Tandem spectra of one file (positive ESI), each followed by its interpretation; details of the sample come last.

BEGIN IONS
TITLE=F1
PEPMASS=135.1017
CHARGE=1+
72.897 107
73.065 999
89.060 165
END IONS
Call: [M+H]+ of C6H14O3, probably 2-(2-Ethoxyethoxy)ethanol, CCOCCOCCO. Likely class: Organooxygen compounds. Confidence 0.77. It comes off at 1.1 min. CE 30.
Possible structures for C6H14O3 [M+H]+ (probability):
  2-(2-Ethoxyethoxy)ethanol, CCOCCOCCO: 0.77
  other: 0.23
Annotated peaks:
  m/z 73.065 C4H9O+ (piece *CCOCC)
  m/z 89.060 C4H9O2+

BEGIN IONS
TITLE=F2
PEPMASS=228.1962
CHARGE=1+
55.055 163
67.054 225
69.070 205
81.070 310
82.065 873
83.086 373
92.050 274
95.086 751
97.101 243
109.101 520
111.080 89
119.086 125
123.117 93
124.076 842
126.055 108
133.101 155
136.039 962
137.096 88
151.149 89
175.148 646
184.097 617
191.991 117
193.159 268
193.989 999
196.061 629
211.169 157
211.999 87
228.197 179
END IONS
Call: Best ion formula, uncertain: C13H26NO2+. Confidence 0.76. It comes off at 1.0 min. CE 30.
Annotated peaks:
  m/z 55.055 C4H7+
  m/z 67.054 C5H7+
  m/z 69.070 C5H9+
  m/z 81.070 C6H9+
  m/z 82.065 C5H8N+
  m/z 83.086 C6H11+
  m/z 92.050 C6H6N+
  m/z 95.086 C7H11+
  m/z 97.101 C7H13+
  m/z 109.101 C8H13+
  m/z 111.080 C7H11O+
  m/z 119.086 C9H11+
  m/z 123.117 C9H15+
  m/z 124.076 C7H10NO+
  m/z 133.101 C10H13+
  m/z 151.149 C11H19+
  m/z 175.148 C13H19+
  m/z 193.159 C13H21O+
  m/z 211.169 C13H23O2+
  m/z 228.197 C13H26NO2+ precursor

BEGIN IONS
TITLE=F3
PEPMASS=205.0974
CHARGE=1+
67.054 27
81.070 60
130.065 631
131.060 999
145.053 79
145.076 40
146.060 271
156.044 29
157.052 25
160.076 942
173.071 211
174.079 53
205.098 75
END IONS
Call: [M+H]+ of C11H12N2O2; best candidate, uncertain: 2-(1-methoxyindol-3-yl)acetamide, COn1cc(CC(N)=O)c2ccccc21. Likely class: Indoles and derivatives. Confidence 0.53. It comes off at 1.1 min. CE 30.
Possible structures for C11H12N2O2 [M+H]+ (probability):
  2-(1-methoxyindol-3-yl)acetamide, COn1cc(CC(N)=O)c2ccccc21: 0.53
  2-(1H-indol-3-yl)-N-methoxyacetamide, CONC(=O)Cc1c[nH]c2ccccc12: 0.12
  other: 0.35
Annotated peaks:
  m/z 81.070 C6H9+
  m/z 130.065 C9H8N+
  m/z 131.060 C8H7N2+
  m/z 145.076 C9H9N2+
  m/z 146.060 C9H8NO+
  m/z 160.076 C10H10NO+
  m/z 173.071 C10H9N2O+
  m/z 205.098 C11H13N2O2+ precursor

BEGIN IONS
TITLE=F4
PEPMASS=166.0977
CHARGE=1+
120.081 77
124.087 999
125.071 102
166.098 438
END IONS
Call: C8H12N3O+; most likely C8H11N3O as [M+H]+. No structure assigned. Confidence 0.86. It comes off at 0.9 min. CE 30.
Annotated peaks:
  m/z 124.087 C6H10N3+
  m/z 125.071 C6H9N2O+
  m/z 166.098 C8H12N3O+ precursor

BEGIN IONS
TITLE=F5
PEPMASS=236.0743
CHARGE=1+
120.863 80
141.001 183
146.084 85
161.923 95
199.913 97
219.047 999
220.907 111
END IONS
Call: Best ion formula, uncertain: C12H14NO2S+. Confidence 0.78. It comes off at 0.8 min. CE 30.
Annotated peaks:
  m/z 141.001 C6H5O2S+
  m/z 219.047 C12H11O2S+

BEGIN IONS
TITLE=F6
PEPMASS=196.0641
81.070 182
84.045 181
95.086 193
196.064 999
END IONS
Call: C6H14NO4S+; most likely C6H13NO4S as [M+H]+. No structure assigned. This scan alone may not settle the call. Confidence 0.79. The spectrum may be mixed. It comes off at 0.9 min. CE 30.
Possible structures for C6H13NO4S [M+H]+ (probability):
  MES, O=S(=O)(O)CCN1CCOCC1: 0.10
  other: 0.90
Annotated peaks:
  m/z 81.070 C6H9+
  m/z 84.045 C4H6NO+
  m/z 196.064 C6H14NO4S+ precursor

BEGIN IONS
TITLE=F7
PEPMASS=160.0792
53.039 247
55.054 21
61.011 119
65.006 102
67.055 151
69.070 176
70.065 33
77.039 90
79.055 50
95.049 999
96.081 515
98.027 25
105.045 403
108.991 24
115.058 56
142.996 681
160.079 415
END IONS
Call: [M+H]+ of C7H13NOS; a weak lead is 6-methylsulfinylhexanenitrile, C[S+]([O-])CCCCCC#N or something close to it. Confidence 0.51. It comes off at 0.8 min. CE 30.
Possible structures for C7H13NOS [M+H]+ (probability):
  6-methylsulfinylhexanenitrile, C[S+]([O-])CCCCCC#N: 0.37
  6-(methylthio)hexanenitrile oxide, CSCCCCCC#[N+][O-]: 0.07
  other: 0.56
Annotated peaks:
  m/z 53.039 C4H5+
  m/z 61.011 C2H5S+
  m/z 65.006 CH5OS+
  m/z 67.055 C5H7+
  m/z 69.070 C5H9+
  m/z 77.039 C6H5+
  m/z 79.055 C6H7+
  m/z 95.049 C6H7O+
  m/z 96.081 C6H10N+
  m/z 115.058 C6H11S+
  m/z 160.079 C7H14NOS+ precursor

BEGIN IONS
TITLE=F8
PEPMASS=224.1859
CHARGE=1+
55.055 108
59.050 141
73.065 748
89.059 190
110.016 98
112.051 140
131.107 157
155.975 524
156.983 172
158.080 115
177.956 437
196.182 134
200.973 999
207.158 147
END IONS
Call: C10H26NO4+; most likely C10H22O4 as [M+NH4]+. No structure assigned. It comes off at 1.1 min. CE 30.

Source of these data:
Sample origin: Arabidopsis thaliana
Acquired on: Thermo Q Exactive HF hybrid Orbitrap
Material: plant tissue
Method: HILIC amide, positive mode
Title: Arabidopsis Nit1 knockout metabolomics
Accession: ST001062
